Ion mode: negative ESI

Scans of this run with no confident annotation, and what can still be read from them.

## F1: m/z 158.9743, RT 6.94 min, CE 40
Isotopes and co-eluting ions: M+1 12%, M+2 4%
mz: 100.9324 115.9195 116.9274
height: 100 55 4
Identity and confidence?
Reads as inorganic or metal-containing ion.

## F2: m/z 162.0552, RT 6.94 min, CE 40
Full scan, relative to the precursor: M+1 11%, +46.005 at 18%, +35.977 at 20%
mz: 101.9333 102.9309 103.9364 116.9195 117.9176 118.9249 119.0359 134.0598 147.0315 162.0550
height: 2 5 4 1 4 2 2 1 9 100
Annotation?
Ion formula probably C9H8NO2-. May be an in-source fragment.

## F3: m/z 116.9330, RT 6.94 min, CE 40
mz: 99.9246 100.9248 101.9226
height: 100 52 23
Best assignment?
Reads as inorganic or metal-containing ion. The spectrum may be mixed.

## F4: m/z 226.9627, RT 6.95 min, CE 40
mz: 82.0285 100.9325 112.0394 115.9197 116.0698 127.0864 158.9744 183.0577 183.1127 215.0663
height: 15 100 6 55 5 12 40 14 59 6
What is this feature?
No formula scored well. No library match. The spectrum may be mixed.

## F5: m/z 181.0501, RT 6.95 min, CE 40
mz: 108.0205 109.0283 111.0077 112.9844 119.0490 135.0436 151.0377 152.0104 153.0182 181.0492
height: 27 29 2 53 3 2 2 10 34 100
ann: - [C6H5O2- (loss of C3H4O2)] [C5H3O3- (loss of C4H6O)] - [C8H7O- (loss of CH2O3)] - - - [C7H5O4- (loss of C2H4)] [C9H9O4- (precursor)]
Identity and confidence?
Composition C9H9O4-; not identified further. Class: Benzene and substituted derivatives. The spectrum may be mixed.

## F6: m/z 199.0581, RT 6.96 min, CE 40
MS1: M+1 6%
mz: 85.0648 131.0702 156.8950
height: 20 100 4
ann: [C5H9O- (loss of C2H3NaO4)] [C6H11O3- (loss of CHNaO2)] -
What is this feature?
Ion formula probably C7H12NaO5-. Another ion of the same compound would help confirm this.

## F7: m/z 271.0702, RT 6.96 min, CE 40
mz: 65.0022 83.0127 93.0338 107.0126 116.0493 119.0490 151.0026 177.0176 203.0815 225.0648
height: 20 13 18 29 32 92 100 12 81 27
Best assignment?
Low-mass fragments fit 116.0493 C8H6N-. Ranked ion formulas (unconfirmed): C14H11N2O4- 0.46. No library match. The spectrum may be mixed.

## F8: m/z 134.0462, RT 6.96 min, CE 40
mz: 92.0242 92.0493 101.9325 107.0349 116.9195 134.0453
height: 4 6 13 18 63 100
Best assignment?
Composition C5H4N5-; not identified further. The spectrum may be mixed.
